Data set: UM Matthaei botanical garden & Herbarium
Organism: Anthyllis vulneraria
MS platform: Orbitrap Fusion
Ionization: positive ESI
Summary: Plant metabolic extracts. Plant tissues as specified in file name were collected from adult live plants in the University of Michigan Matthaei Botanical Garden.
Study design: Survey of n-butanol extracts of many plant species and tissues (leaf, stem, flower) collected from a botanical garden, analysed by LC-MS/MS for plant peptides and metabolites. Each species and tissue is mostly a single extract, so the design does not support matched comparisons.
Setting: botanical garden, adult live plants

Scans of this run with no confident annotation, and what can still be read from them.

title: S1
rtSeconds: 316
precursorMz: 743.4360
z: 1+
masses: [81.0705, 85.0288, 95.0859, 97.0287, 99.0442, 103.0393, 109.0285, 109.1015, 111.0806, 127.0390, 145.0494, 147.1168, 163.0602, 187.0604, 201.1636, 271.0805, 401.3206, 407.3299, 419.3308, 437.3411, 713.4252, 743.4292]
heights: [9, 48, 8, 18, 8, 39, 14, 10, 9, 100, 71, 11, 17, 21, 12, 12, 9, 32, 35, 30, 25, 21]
ion: ["C6H9+", "C4H5O2+", "C7H11+", "C5H5O2+", "C5H7O2+", "C4H7O3+", "C6H5O2+", "C8H13+", "C7H11O+", "C6H7O3+", null, "C11H15+", "C6H11O5+", "C8H11O5+", "C15H21+", "C12H15O7+", "C30H41+", "C29H43O+", "C30H43O+", "C30H45O2+", "C41H61O10+", null]
Result: Ion formula probably C42H63O11+. Estimated probability 0.84.

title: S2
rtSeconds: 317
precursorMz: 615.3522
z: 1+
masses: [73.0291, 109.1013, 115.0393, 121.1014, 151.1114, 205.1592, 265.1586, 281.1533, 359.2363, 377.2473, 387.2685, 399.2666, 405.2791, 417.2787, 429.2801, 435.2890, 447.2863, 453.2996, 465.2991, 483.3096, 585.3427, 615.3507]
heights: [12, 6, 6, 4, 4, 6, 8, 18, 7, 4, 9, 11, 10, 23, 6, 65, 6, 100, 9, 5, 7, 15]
ion: ["C3H5O2+", "C8H13+", "C5H7O3+", "C9H13+", "C10H15O+", "C14H21O+", "C19H21O+", "C19H21O2+", "C26H31O+", "C26H33O2+", "C28H35O+", null, "C28H37O2+", "C29H37O2+", null, "C29H39O3+", null, "C29H41O4+", "C30H41O4+", "C30H43O5+", "C34H49O8+", "precursor"]
Result: Ion C35H51O9+, likely [M+H]+ of C35H50O9; structure open. Estimated probability 0.82.

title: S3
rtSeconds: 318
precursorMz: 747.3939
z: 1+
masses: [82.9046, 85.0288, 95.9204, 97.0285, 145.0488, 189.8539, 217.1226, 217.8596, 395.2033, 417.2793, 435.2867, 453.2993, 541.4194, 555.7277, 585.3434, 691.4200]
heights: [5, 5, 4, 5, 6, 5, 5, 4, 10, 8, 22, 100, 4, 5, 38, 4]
ion: [null, "C4H5O2+", null, "C5H5O2+", null, null, "C14H17O2+", null, "C28H27O2+", "C29H37O2+", null, "C29H41O4+", null, null, "C34H49O8+", null]
Result: Ion C40H59O13+, likely [M+H]+ of C40H58O13; structure open. Likely class: Steroids and steroid derivatives. A better scan would help confirm this. Estimated probability 0.85.

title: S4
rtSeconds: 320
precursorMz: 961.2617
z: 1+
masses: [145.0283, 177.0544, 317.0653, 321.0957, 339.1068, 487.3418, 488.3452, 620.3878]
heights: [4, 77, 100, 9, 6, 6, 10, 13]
ion: ["C9H5O2+", "C10H9O3+", "C16H13O7+", null, "C16H19O8+", null, null, null]
Result: Ion formula probably C44H49O24+. Estimated probability 0.83.

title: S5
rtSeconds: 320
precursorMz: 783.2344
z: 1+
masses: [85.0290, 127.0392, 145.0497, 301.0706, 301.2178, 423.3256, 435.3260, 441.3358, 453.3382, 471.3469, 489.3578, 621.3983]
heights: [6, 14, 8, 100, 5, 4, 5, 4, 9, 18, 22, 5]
ion: ["C4H5O2+", "C6H7O3+", null, "C16H13O6+", "C20H29O2+", null, null, null, null, null, null, null]
Result: Ion formula probably C35H43O20+. Likely class: Flavonoids. Estimated probability 0.81.

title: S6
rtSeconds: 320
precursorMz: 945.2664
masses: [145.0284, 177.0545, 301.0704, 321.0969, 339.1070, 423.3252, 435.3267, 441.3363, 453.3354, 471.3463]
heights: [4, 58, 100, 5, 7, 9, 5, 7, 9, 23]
ion: ["C9H5O2+", "C10H9O3+", "C16H13O6+", "C16H17O7+", "C16H19O8+", null, null, null, null, null]
Result: Ion formula probably C44H49O23+. Likely class: Flavonoids. Estimated probability 0.88.

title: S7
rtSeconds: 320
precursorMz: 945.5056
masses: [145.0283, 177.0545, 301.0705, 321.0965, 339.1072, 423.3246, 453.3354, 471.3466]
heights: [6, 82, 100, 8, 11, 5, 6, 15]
ion: ["C9H5O2+", "C10H9O3+", "C16H13O6+", "C16H17O7+", "C16H19O8+", "C29H43O2+", "C30H45O3+", "C30H47O4+"]
Result: Tentatively CC1(C)CCC2(C(=O)OC3OC(COC4OCC(O)C(O)C4O)C(O)C(O)C3OC3OC(CO)C(O)C(O)C3O)CCC3(C)C(=CCC4C5(C)CC(O)C(O)C(C)(CO)C5CCC43C)C2C1 or a related isomer (C47H76O19, [M+H]+). Likely class: Prenol lipids. A better scan would help confirm this. Estimated probability 0.51.

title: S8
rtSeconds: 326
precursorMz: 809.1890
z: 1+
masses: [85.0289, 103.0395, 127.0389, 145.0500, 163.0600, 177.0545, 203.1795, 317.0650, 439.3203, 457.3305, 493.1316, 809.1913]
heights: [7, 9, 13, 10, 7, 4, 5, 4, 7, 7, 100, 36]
ion: ["C4H5O2+", "C4H7O3+", "C6H7O3+", null, "C6H11O5+", "C10H9O3+", "C15H23+", null, null, null, null, "precursor"]
Result: Ion C37H38NaO19+, likely [M+Na]+ of C37H38O19; structure open. Likely class: Flavonoids. Estimated probability 0.77.

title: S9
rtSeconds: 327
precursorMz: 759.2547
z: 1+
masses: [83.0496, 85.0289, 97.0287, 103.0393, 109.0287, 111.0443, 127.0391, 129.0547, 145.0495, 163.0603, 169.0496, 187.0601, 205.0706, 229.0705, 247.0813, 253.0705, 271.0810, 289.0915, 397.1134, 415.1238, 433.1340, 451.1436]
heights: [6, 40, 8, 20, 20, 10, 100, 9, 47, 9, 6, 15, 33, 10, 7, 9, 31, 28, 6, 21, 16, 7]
ion: ["C5H7O+", "C4H5O2+", "C5H5O2+", "C4H7O3+", "C6H5O2+", "C6H7O2+", "C6H7O3+", "C6H9O3+", null, "C6H11O5+", "C8H9O4+", "C8H11O5+", "C8H13O6+", "C10H13O6+", "C10H15O7+", "C12H13O6+", "C12H15O7+", "C12H17O8+", "C18H21O10+", "C18H23O11+", "C18H25O12+", "C18H27O13+"]
Result: Ion formula probably C30H47O22+. Estimated probability 0.65.

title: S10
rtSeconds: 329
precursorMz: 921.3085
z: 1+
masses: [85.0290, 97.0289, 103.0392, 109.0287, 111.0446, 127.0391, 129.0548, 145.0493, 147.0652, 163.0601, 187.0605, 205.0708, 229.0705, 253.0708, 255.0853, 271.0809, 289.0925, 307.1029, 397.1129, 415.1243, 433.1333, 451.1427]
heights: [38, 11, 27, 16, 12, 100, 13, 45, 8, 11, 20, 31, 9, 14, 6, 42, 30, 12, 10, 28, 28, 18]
ion: ["C4H5O2+", "C5H5O2+", "C4H7O3+", "C6H5O2+", "C6H7O2+", "C6H7O3+", "C6H9O3+", null, "C6H11O4+", "C6H11O5+", "C8H11O5+", "C8H13O6+", "C10H13O6+", "C12H13O6+", null, "C12H15O7+", "C12H17O8+", "C12H19O9+", "C18H21O10+", "C18H23O11+", "C18H25O12+", null]
Result: Ion formula probably C36H57O27+. Estimated probability 0.58.
Possible structures (probability): OCC(O)C1OCC(O)C1OC1OC(CO)C(O)C(OC2OC3COC(C2O)C3OC2OC(CO)C(O)C(OC3OC4COC(C3O)C4OC3OC(CO)C(O)C(O)C3O)C2O)C1O as [M+H-H2O]+, p=0.14 | OCC1OC(OC2C3COC2C(O)C(OC2C(O)C(CO)OC(OC4C5COC4C(O)C(OC4C(O)C(CO)OC(OC6C7COC6C(O)CO7)C4O)O5)C2O)O3)C(O)C(O)C1O as [M+H]+, p=0.04 | none of these, p=0.82

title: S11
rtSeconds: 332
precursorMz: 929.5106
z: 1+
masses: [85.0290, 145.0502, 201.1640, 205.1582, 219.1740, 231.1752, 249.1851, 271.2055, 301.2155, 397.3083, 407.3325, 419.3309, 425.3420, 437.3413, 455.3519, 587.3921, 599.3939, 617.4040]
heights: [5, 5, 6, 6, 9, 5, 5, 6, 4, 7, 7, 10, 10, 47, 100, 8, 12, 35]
ion: ["C4H5O2+", null, "C15H21+", "C14H21O+", "C15H23O+", "C16H23O+", "C16H25O2+", "C19H27O+", "C20H29O2+", null, "C29H43O+", "C30H43O+", "C29H45O2+", "C30H45O2+", "C30H47O3+", null, "C36H55O7+", "C36H57O8+"]
Result: Ion C47H77O18+, likely [M+H]+ of C47H76O18; structure open. Likely class: Prenol lipids. Estimated probability 0.85.

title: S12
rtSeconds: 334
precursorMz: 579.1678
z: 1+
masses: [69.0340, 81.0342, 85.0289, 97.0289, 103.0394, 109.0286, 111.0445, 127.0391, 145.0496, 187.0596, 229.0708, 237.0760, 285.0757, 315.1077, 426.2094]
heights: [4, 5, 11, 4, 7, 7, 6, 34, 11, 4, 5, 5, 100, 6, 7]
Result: Fragments with one fitting formula: 111.0445 C6H7O2+, 109.0286 C6H5O2+, 103.0394 C4H7O3+, 85.0289 C4H5O2+. Tentative formulas, best first: C20H36O17P+ (score 0.26, explains 97%). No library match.

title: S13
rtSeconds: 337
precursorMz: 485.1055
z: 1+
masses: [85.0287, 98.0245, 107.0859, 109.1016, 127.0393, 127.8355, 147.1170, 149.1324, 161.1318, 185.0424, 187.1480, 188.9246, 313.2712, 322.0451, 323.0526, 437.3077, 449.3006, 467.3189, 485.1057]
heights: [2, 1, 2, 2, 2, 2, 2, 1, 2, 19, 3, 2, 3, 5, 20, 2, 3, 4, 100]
ion: ["C4H5O2+", null, "C8H11+", "C8H13+", "C6H7O3+", null, "C11H15+", "C11H17+", null, "C6H10NaO5+", "C14H19+", null, null, "C16H11NaO6+•", "C16H12NaO6+", null, null, null, "precursor"]
Result: Ion C22H22NaO11+, likely [M+Na]+ of C22H22O11; structure open. Estimated probability 0.74.
Possible structures for C22H22O11 [M+Na]+ (probability): COc1cc(O)c2c(=O)c(OC3OC(CO)C(O)C(O)C3O)c(-c3ccc(O)cc3)oc2c1, p=0.13 | COc1oc2cc(OC3OC(CO)C(O)C(O)C3O)cc(O)c2c(=O)c1-c1ccc(O)cc1, p=0.09 | 6-C-Methylkaempferol 3-glucoside, Cc1c(O)cc2oc(-c3ccc(O)cc3)c(OC3OC(CO)C(O)C(O)C3O)c(=O)c2c1O, p=0.08 | COc1cc(O)c2c(=O)cc(-c3cccc(OC4OC(CO)C(O)C(O)C4O)c3O)oc2c1, p=0.03 | none of these, p=0.67

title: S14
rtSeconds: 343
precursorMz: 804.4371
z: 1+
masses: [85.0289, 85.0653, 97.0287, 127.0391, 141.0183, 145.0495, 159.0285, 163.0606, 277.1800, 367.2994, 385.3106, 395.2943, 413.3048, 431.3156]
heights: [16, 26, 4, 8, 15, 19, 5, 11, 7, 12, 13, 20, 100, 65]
ion: ["C4H5O2+", "C5H9O+", "C5H5O2+", "C6H7O3+", "C6H5O4+", null, "C6H7O5+", "C6H11O5+", "C17H25O3+", "C26H39O+", "C26H41O2+", "C27H39O2+", "C27H41O3+", "C27H43O4+"]
Result: Ion C39H66NO16+, likely [M+NH4]+ of C39H62O16; structure open. Likely class: Steroids and steroid derivatives. Estimated probability 0.84.

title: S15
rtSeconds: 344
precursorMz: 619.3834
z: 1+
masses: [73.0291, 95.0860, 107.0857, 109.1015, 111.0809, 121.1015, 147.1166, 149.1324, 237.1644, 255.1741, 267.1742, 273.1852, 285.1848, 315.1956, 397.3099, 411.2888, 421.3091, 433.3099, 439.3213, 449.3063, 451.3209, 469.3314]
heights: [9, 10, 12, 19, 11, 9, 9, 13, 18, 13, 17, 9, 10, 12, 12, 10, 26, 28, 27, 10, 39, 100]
ion: ["C3H5O2+", "C7H11+", "C8H11+", "C8H13+", "C7H11O+", "C9H13+", "C11H15+", "C11H17+", "C18H21+", "C18H23O+", "C19H23O+", "C18H25O2+", "C19H25O2+", "C20H27O3+", "C27H41O2+", "C27H39O3+", "C29H41O2+", null, "C29H43O3+", null, "C30H43O3+", "C30H45O4+"]
Result: Tentatively CC1CC2OC3(OC2C(C)(C)O)C1C1(C)CCC24CC25CCC(OC2OCC(O)C(O)C2O)C(C)(C)C5CC=C4C1(C)C3O or a related isomer (C35H54O9, [M+H]+). Estimated probability 0.54.
Possible structures for C35H54O9 [M+H]+ (probability): CC1CC2OC3(OC2C(C)(C)O)C1C1(C)CCC24CC25CCC(OC2OCC(O)C(O)C2O)C(C)(C)C5CC=C4C1(C)C3O, p=0.20 | CC1CC2OC3(CC4(C)C5=CCC6C(C)(C)C(OC7OCC(O)C(O)C7O)CCC67CC57C(O)CC4(C)C13)OC2C(C)(C)O, p=0.03 | none of these, p=0.77

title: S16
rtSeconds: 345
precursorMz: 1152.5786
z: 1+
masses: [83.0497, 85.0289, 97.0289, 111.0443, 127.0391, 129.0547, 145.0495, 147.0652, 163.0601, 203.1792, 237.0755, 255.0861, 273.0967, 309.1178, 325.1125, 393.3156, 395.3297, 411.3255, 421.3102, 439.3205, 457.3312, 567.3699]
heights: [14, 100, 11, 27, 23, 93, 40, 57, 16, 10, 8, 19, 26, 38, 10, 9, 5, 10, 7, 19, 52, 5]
ion: ["C5H7O+", "C4H5O2+", "C5H5O2+", "C6H7O2+", "C6H7O3+", "C6H9O3+", null, "C6H11O4+", "C6H11O5+", "C15H23+", "C12H13O5+", "C12H15O6+", "C12H17O7+", "C12H21O9+", "C12H21O10+", "C28H41O+", null, "C28H43O2+", "C29H41O2+", "C29H43O3+", "C29H45O4+", null]
Result: Tentatively CC1OC(OC2C(CO)OC(OCC3OC(OC4C(OC(=O)C56CCC(C)(C)CC5C5=CCC7C8(C)CC(O)C(O)C(C)(C(=O)O)C8CCC7(C)C5(C)CC6)OC(CO)C(O)C4O)C(O)C(O)C3O)C(O)C2O)C(O)C(O)C1O or a related isomer (C54H86O25, [M+NH4]+). Estimated probability 0.52.

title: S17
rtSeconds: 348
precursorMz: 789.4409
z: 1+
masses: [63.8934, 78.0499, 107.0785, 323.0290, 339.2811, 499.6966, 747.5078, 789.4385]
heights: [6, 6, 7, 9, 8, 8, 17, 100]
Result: The ion is C41H66NaO13+. This ion alone may not settle the call.

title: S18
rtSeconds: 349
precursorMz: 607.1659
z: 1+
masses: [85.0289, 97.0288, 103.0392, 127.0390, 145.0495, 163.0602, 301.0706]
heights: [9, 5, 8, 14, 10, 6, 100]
ion: ["C4H5O2+", "C5H5O2+", "C4H7O3+", "C6H7O3+", null, "C6H11O5+", "C16H13O6+"]
Result: Tentatively Oxytroflavoside D, COc1cc(O)c2c(=O)c(OC3OC(COC(=O)CC(C)(O)CC(=O)O)C(O)C(O)C3O)c(-c3ccc(O)cc3)oc2c1 or a related isomer (C28H30O15, [M+H]+). Estimated probability 0.52.

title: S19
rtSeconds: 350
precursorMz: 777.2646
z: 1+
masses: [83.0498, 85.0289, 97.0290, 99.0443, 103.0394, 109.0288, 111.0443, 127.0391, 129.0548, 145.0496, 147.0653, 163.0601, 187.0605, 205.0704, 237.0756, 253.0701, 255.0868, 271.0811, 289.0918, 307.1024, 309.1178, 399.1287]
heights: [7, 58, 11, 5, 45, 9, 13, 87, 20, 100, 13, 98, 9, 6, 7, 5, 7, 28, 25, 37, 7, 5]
ion: ["C5H7O+", "C4H5O2+", "C5H5O2+", "C5H7O2+", "C4H7O3+", "C6H5O2+", "C6H7O2+", "C6H7O3+", "C6H9O3+", null, "C6H11O4+", "C6H11O5+", "C8H11O5+", "C8H13O6+", "C12H13O5+", "C12H13O6+", "C12H15O6+", "C12H15O7+", "C12H17O8+", "C12H19O9+", "C12H21O9+", "C18H23O10+"]
Result: Ion formula probably C30H49O23+. Estimated probability 0.81.

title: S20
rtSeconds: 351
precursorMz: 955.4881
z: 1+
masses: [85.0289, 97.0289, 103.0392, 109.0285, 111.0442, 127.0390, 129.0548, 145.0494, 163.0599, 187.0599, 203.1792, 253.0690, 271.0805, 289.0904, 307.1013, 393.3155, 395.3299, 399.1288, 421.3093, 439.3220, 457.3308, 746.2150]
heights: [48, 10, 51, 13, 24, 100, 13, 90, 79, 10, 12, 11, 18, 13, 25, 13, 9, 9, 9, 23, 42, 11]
ion: ["C4H5O2+", "C5H5O2+", "C4H7O3+", "C6H5O2+", "C6H7O2+", "C6H7O3+", "C6H9O3+", null, "C6H11O5+", "C8H11O5+", "C15H23+", null, "C12H15O7+", null, null, "C28H41O+", "C28H43O+", "C18H23O10+", "C29H41O2+", "C29H43O3+", "C29H45O4+", null]
Result: Ion formula probably C48H75O19+. Estimated probability 0.82.
Possible structures for C48H76O20 [M+H-H2O]+ (probability): CC1(C)CCC2(C(=O)OC3OC(COC4OC(CO)C(O)C(O)C4O)C(O)C(OC4OC(CO)C(O)C(O)C4O)C3O)CCC3(C)C(=CCC4C5(C)CCC(O)C(C)(C(=O)O)C5CCC43C)C2C1, p=0.10 | none of these, p=0.90

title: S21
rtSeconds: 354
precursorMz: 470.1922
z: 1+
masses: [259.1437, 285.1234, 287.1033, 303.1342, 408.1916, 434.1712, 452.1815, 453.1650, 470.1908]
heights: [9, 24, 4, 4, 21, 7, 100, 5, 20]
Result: Precursor loses H2O to 452.1815. Tentative formulas, best first: C24H28N3O7+ (score 0.89, explains 89%). If right, neutral C24H27N3O7, [M+H]+. If C24H28N3O7+: fragments: 453.1650 C24H25N2O7+, 452.1815 C24H26N3O6+, 434.1712 C24H24N3O5+, 408.1916 C23H26N3O4+, 303.1342 C16H19N2O4+, 287.1033 C15H15N2O4+, 285.1234 C16H17N2O3+, 259.1437 C15H19N2O2+. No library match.

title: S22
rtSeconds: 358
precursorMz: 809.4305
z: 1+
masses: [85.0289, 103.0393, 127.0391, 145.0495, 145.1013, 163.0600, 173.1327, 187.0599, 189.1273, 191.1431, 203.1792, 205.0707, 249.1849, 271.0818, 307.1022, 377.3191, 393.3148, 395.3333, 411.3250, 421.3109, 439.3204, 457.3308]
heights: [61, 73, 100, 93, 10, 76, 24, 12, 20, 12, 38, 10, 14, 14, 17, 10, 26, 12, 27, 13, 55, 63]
ion: ["C4H5O2+", "C4H7O3+", "C6H7O3+", null, "C11H13+", "C6H11O5+", "C13H17+", "C8H11O5+", "C13H17O+", "C13H19O+", "C15H23+", "C8H13O6+", "C16H25O2+", "C12H15O7+", "C12H19O9+", null, "C28H41O+", "C28H43O+", "C28H43O2+", "C29H41O2+", "C29H43O3+", "C29H45O4+"]
Result: Ion C42H65O15+, likely [M+H]+ of C42H64O15; structure open. Estimated probability 0.85.
